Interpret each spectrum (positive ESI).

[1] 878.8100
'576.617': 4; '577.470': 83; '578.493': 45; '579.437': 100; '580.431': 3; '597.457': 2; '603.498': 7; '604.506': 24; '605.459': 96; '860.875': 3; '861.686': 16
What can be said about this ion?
Ion formula probably C55H106NO6+. The selected precursor is its M+2 isotope peak. Retention time: 29.0 min.

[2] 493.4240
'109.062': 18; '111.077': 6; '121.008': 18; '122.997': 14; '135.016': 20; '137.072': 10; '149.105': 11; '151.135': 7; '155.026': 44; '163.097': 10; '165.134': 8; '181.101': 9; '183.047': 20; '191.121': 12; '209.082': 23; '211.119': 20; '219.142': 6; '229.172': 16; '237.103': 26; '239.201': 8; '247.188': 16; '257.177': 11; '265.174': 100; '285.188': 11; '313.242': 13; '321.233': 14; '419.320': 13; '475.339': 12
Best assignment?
The ion is C31H57O4+. A better scan would help confirm this. Much of the strong signal is not assigned to this ion. Retention time: 26.5 min.

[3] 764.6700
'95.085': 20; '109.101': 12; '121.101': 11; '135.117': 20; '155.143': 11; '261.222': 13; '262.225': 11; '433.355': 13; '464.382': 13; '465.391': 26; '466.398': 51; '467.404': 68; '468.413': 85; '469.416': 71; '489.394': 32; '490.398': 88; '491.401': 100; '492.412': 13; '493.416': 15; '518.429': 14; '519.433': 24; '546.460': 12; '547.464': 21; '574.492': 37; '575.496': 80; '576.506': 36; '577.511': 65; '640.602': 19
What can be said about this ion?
Ion formula probably C47H88NO6+. The selected precursor is its M+2 isotope peak. Retention time: 25.5 min.

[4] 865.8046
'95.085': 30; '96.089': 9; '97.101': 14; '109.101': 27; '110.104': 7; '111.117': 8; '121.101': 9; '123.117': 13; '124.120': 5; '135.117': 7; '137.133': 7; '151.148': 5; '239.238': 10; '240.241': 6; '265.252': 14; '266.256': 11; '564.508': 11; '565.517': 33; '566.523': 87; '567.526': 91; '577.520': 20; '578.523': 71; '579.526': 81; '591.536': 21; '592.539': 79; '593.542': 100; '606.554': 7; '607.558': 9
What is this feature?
Ion formula probably C54H106NO6+. The selected precursor is its M+1 isotope peak. Retention time: 28.1 min.

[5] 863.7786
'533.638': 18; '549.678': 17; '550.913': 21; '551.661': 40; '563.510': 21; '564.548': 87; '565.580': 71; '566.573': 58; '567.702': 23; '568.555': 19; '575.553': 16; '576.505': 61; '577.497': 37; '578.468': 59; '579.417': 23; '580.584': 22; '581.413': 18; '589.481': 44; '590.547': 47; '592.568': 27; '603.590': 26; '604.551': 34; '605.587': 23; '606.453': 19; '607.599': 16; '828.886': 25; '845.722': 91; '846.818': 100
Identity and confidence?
Ion formula probably C53H103N2O6+. Another ion of the same compound would help confirm this. Retention time: 27.5 min.

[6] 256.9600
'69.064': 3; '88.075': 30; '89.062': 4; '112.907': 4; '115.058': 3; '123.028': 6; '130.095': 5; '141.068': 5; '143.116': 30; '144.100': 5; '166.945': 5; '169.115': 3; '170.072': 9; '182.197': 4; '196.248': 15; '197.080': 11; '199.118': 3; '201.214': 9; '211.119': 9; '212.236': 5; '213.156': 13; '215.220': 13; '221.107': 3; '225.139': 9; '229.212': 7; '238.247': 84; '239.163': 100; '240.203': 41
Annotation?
Likely inorganic or metal-containing ion. A better scan would help confirm this. Retention time: 13.2 min.

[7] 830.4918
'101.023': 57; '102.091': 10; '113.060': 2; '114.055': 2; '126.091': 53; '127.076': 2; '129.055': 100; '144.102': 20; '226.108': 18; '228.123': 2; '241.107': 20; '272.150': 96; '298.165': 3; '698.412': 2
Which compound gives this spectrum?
By mass alone: 144.102 C7H14NO2+, 129.055 C6H9O3+, 126.091 C7H12NO+, 102.091 C5H12NO+, 101.023 C4H5O3+. No confident formula. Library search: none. Retention time: 5.0 min.

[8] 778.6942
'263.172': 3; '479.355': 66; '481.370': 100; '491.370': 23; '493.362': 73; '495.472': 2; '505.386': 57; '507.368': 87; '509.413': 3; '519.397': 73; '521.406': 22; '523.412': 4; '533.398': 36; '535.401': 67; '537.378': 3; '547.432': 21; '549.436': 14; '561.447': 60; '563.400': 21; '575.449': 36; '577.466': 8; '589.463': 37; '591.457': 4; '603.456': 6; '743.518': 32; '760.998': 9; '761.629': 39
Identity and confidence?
The ion is C48H92NO6+. A better scan would help confirm this. Much of the strong signal is not assigned to this ion. Retention time: 26.2 min.

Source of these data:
Sample origin: Homo sapiens
Instrument: LTQ Velos ETD
Preparation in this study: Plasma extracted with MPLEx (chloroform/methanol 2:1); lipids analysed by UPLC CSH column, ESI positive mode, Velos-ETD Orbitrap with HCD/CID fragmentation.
Method: LC-MS/MS lipidomics, positive mode
Clinical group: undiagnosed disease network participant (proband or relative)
Material: blood plasma
Title: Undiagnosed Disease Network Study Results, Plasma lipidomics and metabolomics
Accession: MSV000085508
